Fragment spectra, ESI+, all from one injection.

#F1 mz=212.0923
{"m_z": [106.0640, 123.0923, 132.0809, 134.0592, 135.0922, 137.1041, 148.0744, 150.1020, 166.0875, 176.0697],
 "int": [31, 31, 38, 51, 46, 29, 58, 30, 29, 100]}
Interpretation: C10H14NO4+; most likely C10H13NO4 as [M+H]+. No structure assigned. RT = 69 s

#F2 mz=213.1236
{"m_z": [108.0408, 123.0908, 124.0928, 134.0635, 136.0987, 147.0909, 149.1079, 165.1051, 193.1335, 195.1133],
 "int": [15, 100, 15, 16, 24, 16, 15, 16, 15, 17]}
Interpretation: C10H17N2O3+; most likely C10H16N2O3 as [M+H]+. No structure assigned. RT = 99 s.
Annotated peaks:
- 195.1133: C10H15N2O2+ (H2O lost)
- 149.1079: C9H13N2+ (CH2O2 + H2O lost)
- 147.0909: C9H11N2+ (CH6O3 lost)
- 136.0987: C8H12N2+•
- 123.0908: C7H11N2+ (C3H6O3 lost)

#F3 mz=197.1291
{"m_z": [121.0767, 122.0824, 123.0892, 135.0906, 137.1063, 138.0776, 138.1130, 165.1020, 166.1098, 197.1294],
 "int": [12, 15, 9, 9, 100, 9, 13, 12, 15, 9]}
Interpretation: C10H17N2O2+; most likely C10H16N2O2 as [M+H]+. No structure assigned. RT = 93 s.
Annotated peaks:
- 197.1294: C10H17N2O2+ precursor
- 166.1098: C9H14N2O+•
- 165.1020: C9H13N2O+ (CH4O lost)
- 137.1063: C8H13N2+ (C2H4O2 lost)
- 135.0906: C8H11N2+ (C2H6O2 lost)
- 121.0767: C7H9N2+ (C3H8O2 lost)

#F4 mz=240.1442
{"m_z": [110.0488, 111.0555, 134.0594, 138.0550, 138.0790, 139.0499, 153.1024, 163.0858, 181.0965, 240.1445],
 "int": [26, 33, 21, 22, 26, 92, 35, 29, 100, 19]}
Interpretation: Best ion formula, uncertain: C10H18N5O2+. This spectrum alone may not be enough to confirm it. RT = 65 s.
Annotated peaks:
- 240.1445: C10H18N5O2+ precursor
- 181.0965: C9H13N2O2+ (CH5N3 lost)
- 163.0858: C9H11N2O+ (CH7N3O lost)
- 153.1024: C8H13N2O+ (C2H5N3O lost)
- 139.0499: C6H7N2O2+
- 138.0790: C7H10N2O+•
- 138.0550: C7H8NO2+
- 134.0594: C8H8NO+
- 111.0555: C5H7N2O+

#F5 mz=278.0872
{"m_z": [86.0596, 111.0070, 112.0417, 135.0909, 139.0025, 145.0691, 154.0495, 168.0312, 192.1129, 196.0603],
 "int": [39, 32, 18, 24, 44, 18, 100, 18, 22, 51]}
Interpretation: Best ion formula, uncertain: C10H16NO8+. This scan alone may not settle the call. RT = 73 s

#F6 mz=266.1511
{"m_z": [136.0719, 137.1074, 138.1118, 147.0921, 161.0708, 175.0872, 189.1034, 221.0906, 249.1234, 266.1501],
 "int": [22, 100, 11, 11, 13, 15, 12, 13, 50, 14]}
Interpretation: Neutral losses: NH3 to 249.1234, C3H9NO2 to 175.0872, C5H7NO3 to 137.1074. Ranked ion formulas (unconfirmed): C13H20N3O3+, score 0.82. The first would be C13H19N3O3 as [M+H]+. If C13H20N3O3+: main product ions: 249.1234 C13H17N2O3+, 221.0906 C11H13N2O3+, 189.1034 C11H13N2O+, 175.0872 C10H11N2O+, 161.0708 C9H9N2O+, 147.0921 C9H11N2+, 137.1074 C8H13N2+, 136.0719 C3H10N3O3+. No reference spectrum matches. RT = 63 s

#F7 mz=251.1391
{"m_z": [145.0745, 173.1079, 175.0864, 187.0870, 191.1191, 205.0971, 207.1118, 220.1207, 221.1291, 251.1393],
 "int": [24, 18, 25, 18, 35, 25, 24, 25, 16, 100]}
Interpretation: C13H19N2O3+; most likely C13H18N2O3 as [M+H]+. No structure assigned. RT = 70 s.
Annotated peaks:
- 251.1393: C13H19N2O3+ precursor
- 221.1291: C12H17N2O2+ (CH2O lost)
- 220.1207: C12H16N2O2+•
- 207.1118: C11H15N2O2+ (C2H4O lost)
- 205.0971: C11H13N2O2+ (C2H6O lost)
- 191.1191: C11H15N2O+ (C2H4O2 lost)
- 187.0870: C11H11N2O+ (C2H8O2 lost)
- 175.0864: C10H11N2O+ (C3H8O2 lost)
- 173.1079: C11H13N2+ (C2H6O3 lost)

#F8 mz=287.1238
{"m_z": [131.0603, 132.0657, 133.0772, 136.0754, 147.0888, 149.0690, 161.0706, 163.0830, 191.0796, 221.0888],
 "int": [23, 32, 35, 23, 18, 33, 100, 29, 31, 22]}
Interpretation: C12H19N2O6+; most likely C12H18N2O6 as [M+H]+. No structure assigned. This scan alone may not settle the call. RT = 73 s.
Annotated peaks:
- 161.0706: C9H9N2O+
- 136.0754: C8H10NO+
- 133.0772: C8H9N2+
- 132.0657: C5H10NO3+
- 131.0603: C8H7N2+

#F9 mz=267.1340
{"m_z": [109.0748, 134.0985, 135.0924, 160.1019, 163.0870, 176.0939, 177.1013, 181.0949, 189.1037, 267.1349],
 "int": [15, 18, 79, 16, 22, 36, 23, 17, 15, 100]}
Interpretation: Best ion formula, uncertain: C13H19N2O4+. RT = 82 s

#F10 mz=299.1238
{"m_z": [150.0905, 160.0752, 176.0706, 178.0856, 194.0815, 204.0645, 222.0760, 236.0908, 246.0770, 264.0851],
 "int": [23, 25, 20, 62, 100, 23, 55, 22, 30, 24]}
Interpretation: Best ion formula, uncertain: C13H19N2O6+. RT = 101 s.
Annotated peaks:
- 264.0851: C13H14NO5+ (H2O + NH3 lost)
- 246.0770: C13H12NO4+ (2 H2O + NH3 lost)
- 236.0908: C12H14NO4+ (CH5NO2 lost)
- 222.0760: C11H12NO4+ (C2H7NO2 lost)
- 204.0645: C11H10NO3+ (C2H9NO3 lost)
- 194.0815: C10H12NO3+
- 178.0856: C10H12NO2+
- 176.0706: C10H10NO2+
- 160.0752: C10H10NO+
- 150.0905: C9H12NO+

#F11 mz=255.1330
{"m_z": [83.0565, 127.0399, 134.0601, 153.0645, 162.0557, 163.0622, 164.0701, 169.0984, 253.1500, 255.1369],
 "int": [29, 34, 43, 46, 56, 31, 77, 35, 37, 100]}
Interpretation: Neutral losses: C3H9NO2 to 164.0701. Ranked ion formulas (unconfirmed): C12H19N2O4+, score 0.09. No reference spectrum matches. RT = 113 s

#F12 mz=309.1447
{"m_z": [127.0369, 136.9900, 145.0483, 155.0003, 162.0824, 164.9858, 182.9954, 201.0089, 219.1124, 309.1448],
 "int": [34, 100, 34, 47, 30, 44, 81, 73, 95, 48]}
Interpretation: Formula: undetermined. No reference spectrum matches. RT = 59 s

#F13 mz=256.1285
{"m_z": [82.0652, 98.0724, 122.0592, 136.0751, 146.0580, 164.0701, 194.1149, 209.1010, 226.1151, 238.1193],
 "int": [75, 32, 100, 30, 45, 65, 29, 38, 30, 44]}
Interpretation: Best ion formula, uncertain: C11H18N3O4+. RT = 124 s.
Annotated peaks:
- 238.1193: C11H16N3O3+ (H2O lost)
- 164.0701: C9H10NO2+ (C2H8N2O2 lost)
- 136.0751: C8H10NO+
- 122.0592: C7H8NO+
- 82.0652: C5H8N+

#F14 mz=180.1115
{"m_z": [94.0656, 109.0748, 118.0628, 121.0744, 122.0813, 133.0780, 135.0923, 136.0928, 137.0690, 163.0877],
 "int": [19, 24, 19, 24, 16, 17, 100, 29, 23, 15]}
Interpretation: Best ion formula, uncertain: C9H14N3O+. This spectrum alone may not be enough to confirm it. RT = 112 s

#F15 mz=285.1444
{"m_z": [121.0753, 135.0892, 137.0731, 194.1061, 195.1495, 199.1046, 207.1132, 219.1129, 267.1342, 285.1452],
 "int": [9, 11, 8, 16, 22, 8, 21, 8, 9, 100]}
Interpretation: Best ion formula, uncertain: C13H21N2O5+. RT = 122 s.
Annotated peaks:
- 285.1452: C13H21N2O5+ precursor
- 267.1342: C13H19N2O4+ (H2O lost)
- 219.1129: C12H15N2O2+ (CH6O3 lost)
- 207.1132: C11H15N2O2+ (C2H6O3 lost)
- 195.1495: C11H19N2O+ (C2H2O4 lost)
- 194.1061: C10H14N2O2+•
- 121.0753: C7H9N2+

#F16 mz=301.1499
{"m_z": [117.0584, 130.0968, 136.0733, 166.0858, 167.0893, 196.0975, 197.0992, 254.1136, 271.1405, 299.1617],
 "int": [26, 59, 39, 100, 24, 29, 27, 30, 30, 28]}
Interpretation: Neutral losses: CH2O to 271.1405. Small ions: 130.0968 C5H12N3O+. Ranked ion formulas (unconfirmed): C12H21N4O5+, score 0.17. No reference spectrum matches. RT = 68 s

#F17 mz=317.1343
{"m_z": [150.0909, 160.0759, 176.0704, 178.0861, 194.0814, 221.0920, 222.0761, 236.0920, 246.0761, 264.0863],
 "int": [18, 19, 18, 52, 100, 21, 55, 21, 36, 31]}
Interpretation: Best ion formula, uncertain: C13H21N2O7+. RT = 102 s.
Annotated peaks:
- 264.0863: C13H14NO5+ (2 H2O + NH3 lost)
- 246.0761: C13H12NO4+ (H9NO3 lost)
- 236.0920: C12H14NO4+ (CH7NO3 lost)
- 222.0761: C11H12NO4+ (C2H9NO3 lost)
- 221.0920: C11H13N2O3+ (C2H8O4 lost)
- 194.0814: C10H12NO3+
- 178.0861: C10H12NO2+
- 176.0704: C10H10NO2+
- 160.0759: C10H10NO+
- 150.0909: C9H12NO+

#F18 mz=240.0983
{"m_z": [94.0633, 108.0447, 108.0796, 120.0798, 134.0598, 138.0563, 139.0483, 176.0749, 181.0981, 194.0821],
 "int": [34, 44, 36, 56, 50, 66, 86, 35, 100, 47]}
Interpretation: Formula: undetermined. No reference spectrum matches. RT = 64 s

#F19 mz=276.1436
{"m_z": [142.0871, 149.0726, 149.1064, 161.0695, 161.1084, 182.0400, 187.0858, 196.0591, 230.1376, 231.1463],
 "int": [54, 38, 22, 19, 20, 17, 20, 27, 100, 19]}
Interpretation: Neutral losses: CH2O2 to 230.1376. Small ions: 142.0871 C7H12NO2+. Formula: undetermined. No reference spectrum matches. RT = 113 s

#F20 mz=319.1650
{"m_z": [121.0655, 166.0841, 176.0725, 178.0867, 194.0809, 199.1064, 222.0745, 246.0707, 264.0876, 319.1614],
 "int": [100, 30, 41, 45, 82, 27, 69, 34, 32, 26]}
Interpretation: Best ion formula, uncertain: C17H23N2O4+. RT = 118 s.
Annotated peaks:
- 319.1614: C17H23N2O4+ precursor
- 222.0745: C11H12NO4+ (C6H11N lost)
- 199.1064: C9H15N2O3+
- 194.0809: C10H12NO3+
- 178.0867: C10H12NO2+
- 121.0655: C8H9O+

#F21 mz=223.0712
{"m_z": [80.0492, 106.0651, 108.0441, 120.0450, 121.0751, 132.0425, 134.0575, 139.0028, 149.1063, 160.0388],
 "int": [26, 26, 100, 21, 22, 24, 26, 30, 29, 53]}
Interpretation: C10H11N2O4+; most likely C10H10N2O4 as [M+H]+. No structure assigned. RT = 81 s.
Possible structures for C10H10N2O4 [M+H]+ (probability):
- 0.10 O=Cc1cc2n(c1)C(C(=O)O)CC(=O)NC2
- 0.03 O=Cc1ccc(CO)n1C1CC(=O)NC1=O
- 0.87 other
Annotated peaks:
- 160.0388: C9H6NO2+ (CH5NO2 lost)
- 121.0751: C7H9N2+
- 120.0450: C7H6NO+
- 108.0441: C6H6NO+
- 106.0651: C7H8N+
- 80.0492: C5H6N+

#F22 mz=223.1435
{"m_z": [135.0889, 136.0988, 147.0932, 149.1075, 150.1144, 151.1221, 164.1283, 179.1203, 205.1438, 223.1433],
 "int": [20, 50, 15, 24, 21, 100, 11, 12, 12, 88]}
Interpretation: Best ion formula, uncertain: C12H19N2O2+. RT = 114 s.
Annotated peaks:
- 223.1433: C12H19N2O2+ precursor
- 151.1221: C9H15N2+ (C3H4O2 lost)
- 150.1144: C9H14N2+•
- 149.1075: C9H13N2+ (C3H6O2 lost)
- 136.0988: C8H12N2+•

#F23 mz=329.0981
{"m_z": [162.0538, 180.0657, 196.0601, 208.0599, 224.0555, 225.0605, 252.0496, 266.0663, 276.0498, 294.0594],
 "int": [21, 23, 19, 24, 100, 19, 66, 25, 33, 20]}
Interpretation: C13H17N2O8+; most likely C13H16N2O8 as [M+H]+. No structure assigned. RT = 66 s.
Annotated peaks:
- 294.0594: C13H12NO7+ (H2O + NH3 lost)
- 276.0498: C13H10NO6+ (2 H2O + NH3 lost)
- 266.0663: C12H12NO6+ (CH5NO2 lost)
- 252.0496: C11H10NO6+ (C2H7NO2 lost)
- 224.0555: C10H10NO5+
- 208.0599: C10H10NO4+
- 196.0601: C9H10NO4+
- 180.0657: C9H10NO3+
- 162.0538: C9H8NO2+

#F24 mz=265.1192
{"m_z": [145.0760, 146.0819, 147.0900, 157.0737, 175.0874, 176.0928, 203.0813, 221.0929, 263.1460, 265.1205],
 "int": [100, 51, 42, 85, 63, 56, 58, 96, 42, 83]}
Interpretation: Ranked ion formulas (unconfirmed): C13H17N2O4+, score 0.73. The first would be C13H16N2O4 as [M+H]+. If C13H17N2O4+: peaks explained: 221.0929 C11H13N2O3+, 203.0813 C11H11N2O2+, 176.0928 C7H14NO4+, 175.0874 C10H11N2O+, 146.0819 C6H12NO3+, 145.0760 C9H9N2+. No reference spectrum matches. RT = 107 s

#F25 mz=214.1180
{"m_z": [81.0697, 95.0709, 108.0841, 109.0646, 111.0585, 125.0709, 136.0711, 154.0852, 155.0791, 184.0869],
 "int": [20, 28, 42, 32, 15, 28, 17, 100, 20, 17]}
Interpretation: Best ion formula, uncertain: C9H16N3O3+. RT = 121 s

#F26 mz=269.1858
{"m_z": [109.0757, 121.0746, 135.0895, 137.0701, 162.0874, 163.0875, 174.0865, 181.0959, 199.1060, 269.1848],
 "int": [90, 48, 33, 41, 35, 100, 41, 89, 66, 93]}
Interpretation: Small ions: 109.0757 C6H9N2+. Ranked ion formulas (unconfirmed): C14H25N2O3+, score 0.19. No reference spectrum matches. RT = 117 s

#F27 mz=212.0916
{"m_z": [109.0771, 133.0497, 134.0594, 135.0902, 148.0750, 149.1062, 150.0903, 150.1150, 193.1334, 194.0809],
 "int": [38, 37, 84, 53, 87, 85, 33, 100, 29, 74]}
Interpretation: C10H14NO4+; most likely C10H13NO4 as [M+H]+. No structure assigned. RT = 93 s

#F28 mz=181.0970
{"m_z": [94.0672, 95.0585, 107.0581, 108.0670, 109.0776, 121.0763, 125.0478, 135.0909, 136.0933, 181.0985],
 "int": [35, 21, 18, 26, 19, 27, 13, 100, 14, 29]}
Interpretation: Composition C9H13N2O2+; not identified further. This scan alone may not settle the call. RT = 105 s.
Annotated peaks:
- 181.0985: C9H13N2O2+ precursor
- 135.0909: C8H11N2+ (CH2O2 lost)
- 125.0478: C6H7NO2+•
- 121.0763: C7H9N2+ (C2H4O2 lost)
- 108.0670: C6H8N2+•

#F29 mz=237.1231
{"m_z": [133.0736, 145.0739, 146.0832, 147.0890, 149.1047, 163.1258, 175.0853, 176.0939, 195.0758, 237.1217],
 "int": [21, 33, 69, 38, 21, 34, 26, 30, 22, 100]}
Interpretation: C12H17N2O3+; most likely C12H16N2O3 as [M+H]+. No structure assigned. RT = 89 s.
Annotated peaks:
- 237.1217: C12H17N2O3+ precursor
- 195.0758: C9H11N2O3+ (C3H6 lost)
- 176.0939: C10H12N2O+•
- 175.0853: C10H11N2O+ (C2H6O2 lost)
- 146.0832: C9H10N2+•

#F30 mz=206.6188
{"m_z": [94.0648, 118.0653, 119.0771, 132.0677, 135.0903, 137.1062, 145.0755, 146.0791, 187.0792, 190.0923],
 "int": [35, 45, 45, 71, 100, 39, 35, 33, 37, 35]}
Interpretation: Formula: undetermined. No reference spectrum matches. RT = 84 s

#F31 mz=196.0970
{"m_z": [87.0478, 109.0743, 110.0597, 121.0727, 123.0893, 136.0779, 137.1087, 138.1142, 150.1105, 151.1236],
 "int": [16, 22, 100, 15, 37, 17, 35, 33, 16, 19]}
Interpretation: C10H14NO3+; most likely C10H13NO3 as [M+H]+. No structure assigned. Much of the strong signal is not assigned to this ion. RT = 74 s

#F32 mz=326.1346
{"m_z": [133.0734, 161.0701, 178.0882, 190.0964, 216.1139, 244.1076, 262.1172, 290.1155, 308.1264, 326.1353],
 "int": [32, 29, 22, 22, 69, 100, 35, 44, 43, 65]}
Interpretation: C14H20N3O6+; most likely C14H19N3O6 as [M+H]+. No structure assigned. RT = 118 s.
Annotated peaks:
- 326.1353: C14H20N3O6+ precursor
- 290.1155: C14H16N3O4+ (2 H2O lost)
- 262.1172: C13H16N3O3+ (CH2O2 + H2O lost)
- 244.1076: C13H14N3O2+ (CH6O4 lost)
- 216.1139: C12H14N3O+
- 190.0964: C10H12N3O+
- 161.0701: C9H9N2O+

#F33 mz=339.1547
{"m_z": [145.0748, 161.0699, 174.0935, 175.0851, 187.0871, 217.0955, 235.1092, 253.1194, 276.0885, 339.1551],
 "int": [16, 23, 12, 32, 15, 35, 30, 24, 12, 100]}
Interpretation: Best ion formula, uncertain: C16H23N2O6+. This scan alone may not settle the call. RT = 126 s.
Annotated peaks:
- 339.1551: C16H23N2O6+ precursor
- 276.0885: C14H14NO5+ (C2H9NO lost)
- 253.1194: C12H17N2O4+ (C4H6O2 lost)
- 235.1092: C12H15N2O3+
- 217.0955: C12H13N2O2+
- 187.0871: C11H11N2O+
- 175.0851: C10H11N2O+
- 161.0699: C9H9N2O+
- 145.0748: C9H9N2+

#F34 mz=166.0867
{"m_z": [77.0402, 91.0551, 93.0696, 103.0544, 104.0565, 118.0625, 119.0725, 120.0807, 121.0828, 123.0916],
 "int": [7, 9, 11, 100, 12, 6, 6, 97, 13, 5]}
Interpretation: Tentatively Phenylalanine, NC(Cc1ccccc1)C(=O)O (C9H11NO2, [M+H]+). RT = 80 s.
Possible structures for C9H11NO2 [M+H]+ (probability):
- 0.66 Phenylalanine, NC(Cc1ccccc1)C(=O)O
- 0.34 other
Annotated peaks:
- 120.0807: C8H10N+ (CH2O2 lost)
- 103.0544: C8H7+ (CH5NO2 lost)
- 93.0696: C7H9+ (C2H3NO2 lost)
- 91.0551: C7H7+ (C2H5NO2 lost)

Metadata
Species: Solanum tuberosum
Instrument: maXis Impact
Strain: All Blue
Method: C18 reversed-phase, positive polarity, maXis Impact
Treatment: Chips
Material: potato tuber
Flesh color: Purple
Dataset: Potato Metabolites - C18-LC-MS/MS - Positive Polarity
